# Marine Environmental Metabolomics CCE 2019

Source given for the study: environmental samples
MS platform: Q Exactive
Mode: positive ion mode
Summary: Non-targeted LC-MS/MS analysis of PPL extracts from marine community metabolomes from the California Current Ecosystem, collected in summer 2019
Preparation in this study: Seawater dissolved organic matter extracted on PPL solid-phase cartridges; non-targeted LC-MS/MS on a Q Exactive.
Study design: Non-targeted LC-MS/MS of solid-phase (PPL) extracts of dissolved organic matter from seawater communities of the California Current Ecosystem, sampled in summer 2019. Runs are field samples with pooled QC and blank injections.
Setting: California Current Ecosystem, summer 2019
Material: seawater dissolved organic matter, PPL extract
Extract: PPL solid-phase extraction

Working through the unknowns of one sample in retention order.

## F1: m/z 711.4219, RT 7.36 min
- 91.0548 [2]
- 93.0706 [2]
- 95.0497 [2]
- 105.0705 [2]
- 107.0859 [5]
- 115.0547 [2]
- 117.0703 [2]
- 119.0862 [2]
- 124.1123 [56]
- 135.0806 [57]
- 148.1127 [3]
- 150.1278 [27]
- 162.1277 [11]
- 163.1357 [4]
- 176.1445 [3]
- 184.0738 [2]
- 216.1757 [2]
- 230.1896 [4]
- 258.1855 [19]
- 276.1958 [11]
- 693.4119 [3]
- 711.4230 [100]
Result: Tentative formulas, best first: C40H59N2O9+ (score 0.53, explains 93%). Top candidate: [M+H]+ of C40H58N2O9. If C40H59N2O9+: main product ions: 693.4119 C40H57N2O8+, 276.1958 C17H26NO2+, 258.1855 C17H24NO+, 176.1445 C12H18N+, 162.1277 C11H16N+, 150.1278 C10H16N+, 148.1127 C10H14N+, 135.0806 C9H11O+, 124.1123 C8H14N+, 107.0859 C8H11+.

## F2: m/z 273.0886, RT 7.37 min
- 91.0548 [4]
- 93.0704 [4] <C7H9+>
- 95.0496 [4]
- 98.9846 [7] <H4O4P+>
- 107.0495 [6] <C7H7O+>
- 115.0546 [7] <C9H7+>
- 117.0702 [14] <C9H9+>
- 121.0651 [4] <C8H9O+>
- 122.0967 [13]
- 135.0807 [5] <C9H11O+>
- 144.0446 [9]
- 150.0915 [47]
- 171.1168 [4]
- 175.0156 [56] <C6H8O4P+ (C6H10O lost)>
- 181.0863 [8]
- 187.0156 [68] <C7H8O4P+ (C5H10O lost)>
- 197.0367 [4] <C9H10O3P+ (C3H8O2 lost)>
- 205.0261 [8] <C7H10O5P+ (C5H8 lost)>
- 209.0806 [6]
- 213.1283 [4]
- 215.0469 [100] <C9H12O4P+ (C3H6O lost)>
- 255.1008 [7]
Result: Best ion formula, uncertain: C12H18O5P+. This scan alone may not settle the call. Confidence 0.76.

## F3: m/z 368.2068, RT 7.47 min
- 81.0705 [20] <C6H9+>
- 145.1012 [17]
- 159.1169 [16] <C12H15+>
- 231.1376 [17]
- 245.1535 [22] <C16H21O2+>
- 255.1382 [17] <C17H19O2+>
- 259.1332 [17] <C16H19O3+>
- 259.1694 [28] <C17H23O2+>
- 269.1538 [20] <C18H21O2+ (CH9NO4 lost)>
- 273.1483 [31]
- 287.1641 [49] <C18H23O3+ (CH7NO3 lost)>
- 291.1588 [19]
- 301.1432 [24]
- 305.1384 [22] <C17H21O5+ (C2H9NO lost)>
- 305.1747 [52] <C18H25O4+ (CH5NO2 lost)>
- 315.1587 [41]
- 319.1543 [36] <C18H23O5+ (CH7NO lost)>
- 333.1328 [19]
- 333.1695 [100]
- 336.1444 [20]
- 351.1425 [25]
- 351.1802 [62]
Result: Ion C19H30NO6+, likely [M+NH4]+ of C19H26O6; structure open. Confidence 0.96.

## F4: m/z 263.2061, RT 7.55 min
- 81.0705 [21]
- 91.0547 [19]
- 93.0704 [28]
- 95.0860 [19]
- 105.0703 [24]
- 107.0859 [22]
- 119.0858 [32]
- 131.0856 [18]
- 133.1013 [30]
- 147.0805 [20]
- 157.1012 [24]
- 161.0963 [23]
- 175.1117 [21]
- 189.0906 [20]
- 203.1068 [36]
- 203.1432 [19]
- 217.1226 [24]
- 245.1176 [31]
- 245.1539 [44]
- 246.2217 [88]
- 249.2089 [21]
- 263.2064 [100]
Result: No annotation.

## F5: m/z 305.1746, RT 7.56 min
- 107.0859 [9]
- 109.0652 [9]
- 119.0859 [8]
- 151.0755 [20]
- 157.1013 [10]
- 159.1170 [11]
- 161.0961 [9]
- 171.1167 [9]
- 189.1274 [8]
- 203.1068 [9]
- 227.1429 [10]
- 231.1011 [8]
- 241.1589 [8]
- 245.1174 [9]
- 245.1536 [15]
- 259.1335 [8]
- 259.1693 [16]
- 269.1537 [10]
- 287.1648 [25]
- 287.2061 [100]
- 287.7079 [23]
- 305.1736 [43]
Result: The ion is C18H25O4+.

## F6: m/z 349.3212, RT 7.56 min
- 79.0549 [5] <C6H7+>
- 81.0705 [32] <C6H9+>
- 84.0814 [45] <C5H10N+>
- 86.0970 [6] <C5H12N+>
- 95.0860 [11] <C7H11+>
- 96.0813 [4] <C6H10N+>
- 98.0969 [28] <C6H12N+>
- 107.0860 [4] <C8H11+>
- 112.1125 [4] <C7H14N+>
- 125.1076 [5] <C7H13N2+>
- 137.1325 [8] <C10H17+>
- 152.1433 [4] <C10H18N+>
- 154.1592 [5] <C10H20N+>
- 166.1592 [5] <C11H20N+>
- 193.1700 [5] <C12H21N2+>
- 195.1857 [10] <C12H23N2+>
- 252.2322 [16] <C16H30NO+ (C6H11N lost)>
- 285.1487 [4]
- 313.1798 [4]
- 331.1538 [5]
- 331.1906 [7]
- 349.3214 [100] <C22H41N2O+ precursor>
Result: Best ion formula, uncertain: C22H41N2O+. This spectrum alone may not be enough to confirm it. Confidence 0.61.

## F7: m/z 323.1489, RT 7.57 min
- 93.0704 [32] <C7H9+>
- 95.0497 [38] <C6H7O+>
- 95.0860 [22] <C7H11+>
- 107.0859 [24] <C8H11+>
- 109.0651 [48] <C7H9O+>
- 119.0859 [20] <C9H11+>
- 123.0806 [22] <C8H11O+>
- 127.0756 [44] <C7H11O2+>
- 145.1012 [24]
- 151.0754 [24] <C9H11O2+>
- 159.1169 [22] <C12H15+>
- 161.0962 [22] <C11H13O+>
- 171.1168 [21] <C13H15+>
- 175.1119 [21] <C12H15O+>
- 179.0705 [25] <C10H11O3+>
- 203.1067 [23] <C13H15O2+>
- 217.1226 [25] <C14H17O2+>
- 259.1697 [21]
- 265.1433 [71] <C15H21O4+ (C2H2O2 lost)>
- 305.1390 [22] <C17H21O5+ (H2O lost)>
- 305.1757 [36]
- 323.1494 [100] <C17H23O6+ precursor>
Result: Ion C17H23O6+, likely [M+H]+ of C17H22O6; structure open. Confidence 0.81.

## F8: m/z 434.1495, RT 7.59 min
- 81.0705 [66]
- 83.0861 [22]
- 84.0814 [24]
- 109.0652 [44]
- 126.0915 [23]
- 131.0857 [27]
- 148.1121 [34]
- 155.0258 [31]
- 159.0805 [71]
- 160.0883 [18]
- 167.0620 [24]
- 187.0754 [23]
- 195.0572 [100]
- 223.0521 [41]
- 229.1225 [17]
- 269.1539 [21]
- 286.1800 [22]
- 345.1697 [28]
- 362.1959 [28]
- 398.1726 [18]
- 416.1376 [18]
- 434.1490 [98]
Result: Low-mass fragments fit 159.0805 C11H11O+, 148.1121 C10H14N+, 131.0857 C10H11+, 126.0915 C7H12NO+, 109.0652 C7H9O+, 84.0814 C5H10N+, 83.0861 C6H11+, 81.0705 C6H9+. Commonly read as 84.0814 (lysine or pipecolate immonium), though other structures fit.
